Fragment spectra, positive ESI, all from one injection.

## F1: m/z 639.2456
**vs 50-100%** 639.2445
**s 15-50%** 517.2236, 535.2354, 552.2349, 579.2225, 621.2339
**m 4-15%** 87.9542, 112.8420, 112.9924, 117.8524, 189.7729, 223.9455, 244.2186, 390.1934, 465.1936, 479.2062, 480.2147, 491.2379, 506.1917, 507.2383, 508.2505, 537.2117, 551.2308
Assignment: Likely formula C35H34N4O8 ([M+H]+, ion C35H35N4O8+). Likely class: Tetrapyrroles and derivatives. (p = 0.90). Retention time: 359 s.
Peak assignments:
m/z 390.1934 C24H26N2O3+•
m/z 506.1917 C27H28N3O7+
m/z 508.2505 C33H34NO4+
m/z 535.2354 C32H31N4O4+
m/z 537.2117 C31H29N4O5+
m/z 579.2225 C33H31N4O6+ loss of C2H4O2
m/z 621.2339 C35H33N4O7+ loss of H2O
m/z 639.2445 C35H35N4O8+ (precursor)

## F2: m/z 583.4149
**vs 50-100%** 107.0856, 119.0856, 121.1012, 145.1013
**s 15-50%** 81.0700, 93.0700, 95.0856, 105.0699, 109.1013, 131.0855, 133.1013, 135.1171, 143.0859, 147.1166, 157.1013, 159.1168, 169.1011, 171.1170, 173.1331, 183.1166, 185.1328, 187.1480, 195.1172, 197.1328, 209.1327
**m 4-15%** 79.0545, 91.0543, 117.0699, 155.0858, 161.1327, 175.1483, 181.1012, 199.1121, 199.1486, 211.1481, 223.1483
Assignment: Likely formula C40H54O3 ([M+H]+, ion C40H55O3+). Likely class: Prenol lipids. (p = 0.81). Retention time: 385 s.
Peak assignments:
m/z 79.0545 C6H7+
m/z 81.0700 C6H9+
m/z 91.0543 C7H7+
m/z 93.0700 C7H9+
m/z 95.0856 C7H11+
m/z 105.0699 C8H9+
m/z 107.0856 C8H11+
m/z 109.1013 C8H13+
m/z 117.0699 C9H9+
m/z 119.0856 C9H11+
m/z 121.1012 C9H13+
m/z 131.0855 C10H11+
m/z 133.1013 C10H13+
m/z 135.1171 C10H15+
m/z 143.0859 C11H11+
m/z 145.1013 C11H13+
m/z 147.1166 C11H15+
m/z 155.0858 C12H11+
m/z 157.1013 C12H13+
m/z 159.1168 C12H15+
m/z 161.1327 C12H17+
m/z 169.1011 C13H13+
m/z 171.1170 C13H15+
m/z 173.1331 C13H17+
m/z 175.1483 C13H19+
m/z 181.1012 C14H13+
m/z 183.1166 C14H15+
m/z 185.1328 C14H17+
m/z 187.1480 C14H19+
m/z 195.1172 C15H15+
m/z 197.1328 C15H17+
m/z 199.1121 C14H15O+
m/z 199.1486 C15H19+
m/z 209.1327 C16H17+
m/z 211.1481 C16H19+
m/z 223.1483 C17H19+

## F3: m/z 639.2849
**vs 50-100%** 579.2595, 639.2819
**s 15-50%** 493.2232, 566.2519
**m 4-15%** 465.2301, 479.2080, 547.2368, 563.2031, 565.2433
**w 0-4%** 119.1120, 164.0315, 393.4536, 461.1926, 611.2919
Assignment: Likely formula C36H38N4O7 ([M+H]+, ion C36H39N4O7+). Likely class: Tetrapyrroles and derivatives. (p = 0.73). Retention time: 385 s.
Peak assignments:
m/z 493.2232 C30H29N4O3+
m/z 565.2433 C33H33N4O5+ loss of C3H6O2
m/z 579.2595 C34H35N4O5+ loss of C2H4O2
m/z 639.2819 C36H39N4O7+ (precursor)

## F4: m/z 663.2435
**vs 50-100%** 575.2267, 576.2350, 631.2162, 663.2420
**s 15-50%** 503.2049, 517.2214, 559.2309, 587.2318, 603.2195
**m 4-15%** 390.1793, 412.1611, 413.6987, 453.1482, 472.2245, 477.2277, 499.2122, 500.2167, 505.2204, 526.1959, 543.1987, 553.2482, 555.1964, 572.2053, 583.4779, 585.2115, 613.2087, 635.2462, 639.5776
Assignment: Likely formula C35H36N4O8 ([M+Na]+, ion C35H36N4NaO8+). (p = 0.81). Retention time: 388 s.
Peak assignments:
m/z 390.1793 C21H25N3NaO3+
m/z 575.2267 C32H32N4NaO5+ loss of C3H4O3
m/z 587.2318 C35H31N4O5+ loss of H5NaO3
m/z 603.2195 C33H32N4NaO6+ loss of C2H4O2
m/z 631.2162 C34H32N4NaO7+ loss of CH4O
m/z 635.2462 C34H36N4NaO7+ loss of CO
m/z 663.2420 C35H36N4NaO8+ (precursor)

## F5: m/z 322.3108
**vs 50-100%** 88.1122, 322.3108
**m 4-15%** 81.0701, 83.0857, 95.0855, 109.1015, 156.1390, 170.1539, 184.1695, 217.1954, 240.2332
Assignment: Likely formula C21H39NO ([M+H]+, ion C21H40NO+). (p = 0.88). Retention time: 423 s.
Structure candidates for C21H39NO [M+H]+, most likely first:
CCCCCC=CCC=CCCCCCC(=O)NCCCCC (in silico) (0.11)
something else (0.89)
Peak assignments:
m/z 81.0701 C6H9+
m/z 83.0857 C6H11+
m/z 88.1122 C5H14N+
m/z 95.0855 C7H11+
m/z 109.1015 C8H13+
m/z 156.1390 C9H18NO+
m/z 170.1539 C10H20NO+
m/z 184.1695 C11H22NO+
m/z 240.2332 C15H30NO+ loss of C6H10
m/z 322.3108 C21H40NO+ (precursor)

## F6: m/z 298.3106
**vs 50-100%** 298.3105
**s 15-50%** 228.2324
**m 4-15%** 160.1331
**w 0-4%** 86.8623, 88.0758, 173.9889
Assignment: [M+H]+ of C19H39NO; probably amylamine-C14:0, CCCCCCCCCCCCCC(=O)NCCCCC or a near isomer. (p = 0.74). Retention time: 449 s.
Structure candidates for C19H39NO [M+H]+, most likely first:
amylamine-C14:0, CCCCCCCCCCCCCC(=O)NCCCCC (0.10)
something else (0.90)
Peak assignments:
m/z 88.0758 C4H10NO+
m/z 228.2324 C14H30NO+ loss of C5H10
m/z 298.3105 C19H40NO+ (precursor)

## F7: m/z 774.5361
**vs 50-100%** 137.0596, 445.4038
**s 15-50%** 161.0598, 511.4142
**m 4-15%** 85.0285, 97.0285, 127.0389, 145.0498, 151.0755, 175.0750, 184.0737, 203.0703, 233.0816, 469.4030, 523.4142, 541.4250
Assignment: Fragments with one fitting formula: 127.0389 C6H7O3+, 97.0285 C5H5O2+, 85.0285 C4H5O2+. Retention time: 459 s.

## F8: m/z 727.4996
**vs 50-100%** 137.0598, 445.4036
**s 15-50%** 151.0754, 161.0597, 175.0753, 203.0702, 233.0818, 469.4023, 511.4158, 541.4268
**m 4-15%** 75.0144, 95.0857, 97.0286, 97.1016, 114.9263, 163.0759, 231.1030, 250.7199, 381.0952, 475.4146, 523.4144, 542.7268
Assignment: Fragments with one fitting formula: 97.1016 C7H13+, 97.0286 C5H5O2+. Retention time: 491 s.

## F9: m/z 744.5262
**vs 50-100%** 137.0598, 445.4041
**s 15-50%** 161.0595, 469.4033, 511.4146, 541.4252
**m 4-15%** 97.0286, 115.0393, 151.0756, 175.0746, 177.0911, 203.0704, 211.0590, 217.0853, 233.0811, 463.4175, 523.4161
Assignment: Best ion formula, uncertain: C40H74NO11+. (p = 0.68). Retention time: 495 s.
Peak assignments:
m/z 97.0286 C5H5O2+
m/z 115.0393 C5H7O3+
m/z 137.0598 C8H9O2+
m/z 151.0756 C9H11O2+
m/z 161.0595 C10H9O2+
m/z 175.0746 C11H11O2+
m/z 177.0911 C11H13O2+
m/z 203.0704 C12H11O3+
m/z 217.0853 C13H13O3+
m/z 233.0811 C13H13O4+
m/z 445.4041 C30H53O2+

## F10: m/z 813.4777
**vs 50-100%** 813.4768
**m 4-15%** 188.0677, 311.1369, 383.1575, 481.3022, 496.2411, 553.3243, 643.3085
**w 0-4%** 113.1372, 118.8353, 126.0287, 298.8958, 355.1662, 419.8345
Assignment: Best ion formula, uncertain: C45H66N4NaO8+. Another ion of the same compound would help confirm this. (p = 0.67). Retention time: 502 s.
Peak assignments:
m/z 311.1369 C16H20N2NaO3+
m/z 496.2411 C25H35N3NaO6+
m/z 643.3085 C34H44N4NaO7+
m/z 813.4768 C45H66N4NaO8+ (precursor)

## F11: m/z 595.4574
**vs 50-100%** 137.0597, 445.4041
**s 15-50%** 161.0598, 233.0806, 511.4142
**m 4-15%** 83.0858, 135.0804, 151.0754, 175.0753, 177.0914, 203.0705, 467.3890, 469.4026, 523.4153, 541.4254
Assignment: Likely formula C35H62O7 ([M+H]+, ion C35H63O7+). Likely class: Organooxygen compounds. (p = 0.89). Retention time: 512 s.
Peak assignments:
m/z 83.0858 C6H11+
m/z 135.0804 C9H11O+
m/z 137.0597 C8H9O2+
m/z 151.0754 C9H11O2+
m/z 161.0598 C10H9O2+
m/z 175.0753 C11H11O2+
m/z 177.0914 C11H13O2+
m/z 203.0705 C12H11O3+
m/z 233.0806 C13H13O4+
m/z 445.4041 C30H53O2+
m/z 467.3890 C32H51O2+
m/z 469.4026 C32H53O2+
m/z 511.4142 C34H55O3+ loss of CH8O4
m/z 523.4153 C35H55O3+ loss of H8O4
m/z 541.4254 C35H57O4+ loss of 3 H2O

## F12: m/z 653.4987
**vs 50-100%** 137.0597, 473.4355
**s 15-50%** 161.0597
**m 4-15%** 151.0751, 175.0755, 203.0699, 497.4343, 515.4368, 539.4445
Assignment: Likely formula C38H68O8 ([M+H]+, ion C38H69O8+). (p = 0.72). Retention time: 525 s.
Peak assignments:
m/z 137.0597 C8H9O2+
m/z 151.0751 C9H11O2+
m/z 161.0597 C10H9O2+
m/z 175.0755 C11H11O2+
m/z 203.0699 C12H11O3+
m/z 473.4355 C32H57O2+
m/z 539.4445 C36H59O3+

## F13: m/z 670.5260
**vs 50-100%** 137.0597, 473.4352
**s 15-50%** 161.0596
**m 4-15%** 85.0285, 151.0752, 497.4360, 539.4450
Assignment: Best ion formula, uncertain: C38H72NO8+. (p = 0.73). Retention time: 527 s.
Peak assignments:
m/z 85.0285 C4H5O2+
m/z 137.0597 C8H9O2+
m/z 151.0752 C9H11O2+
m/z 161.0596 C10H9O2+
m/z 473.4352 C32H57O2+
m/z 539.4450 C36H59O3+

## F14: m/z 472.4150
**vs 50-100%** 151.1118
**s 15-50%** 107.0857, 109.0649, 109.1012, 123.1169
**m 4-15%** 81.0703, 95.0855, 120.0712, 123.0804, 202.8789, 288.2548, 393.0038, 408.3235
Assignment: Ranked ion formulas (unconfirmed): C31H54NO2+ 0.90. Top candidate: [M+H]+ of C31H53NO2. If C31H54NO2+: peaks explained: 151.1118 C10H15O+, 123.1169 C9H15+, 123.0804 C8H11O+, 109.1012 C8H13+, 109.0649 C7H9O+, 107.0857 C8H11+, 95.0855 C7H11+, 81.0703 C6H9+. Retention time: 533 s.

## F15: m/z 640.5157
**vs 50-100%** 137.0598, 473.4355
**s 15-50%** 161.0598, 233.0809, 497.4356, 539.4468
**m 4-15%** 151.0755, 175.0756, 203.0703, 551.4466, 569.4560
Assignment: Likely formula C37H66O7 ([M+NH4]+, ion C37H70NO7+). (p = 0.90). Retention time: 570 s.
Peak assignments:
m/z 137.0598 C8H9O2+
m/z 151.0755 C9H11O2+
m/z 161.0598 C10H9O2+
m/z 175.0756 C11H11O2+
m/z 203.0703 C12H11O3+
m/z 233.0809 C13H13O4+
m/z 473.4355 C32H57O2+
m/z 497.4356 C34H57O2+
m/z 539.4468 C36H59O3+
m/z 551.4466 C37H59O3+ loss of H11NO4
m/z 569.4560 C37H61O4+ loss of H9NO3

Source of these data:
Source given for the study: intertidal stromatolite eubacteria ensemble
MS platform: Q Exactive
Preparation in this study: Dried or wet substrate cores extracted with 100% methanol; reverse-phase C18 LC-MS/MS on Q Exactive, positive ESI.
Sample metadata: time: day 2; setting: Middle of pool; material: stromatolite substrate core; method: C18 reverse phase, positive ESI, Q Exactive; extract: methanol (100%); core depth: bottom
Study: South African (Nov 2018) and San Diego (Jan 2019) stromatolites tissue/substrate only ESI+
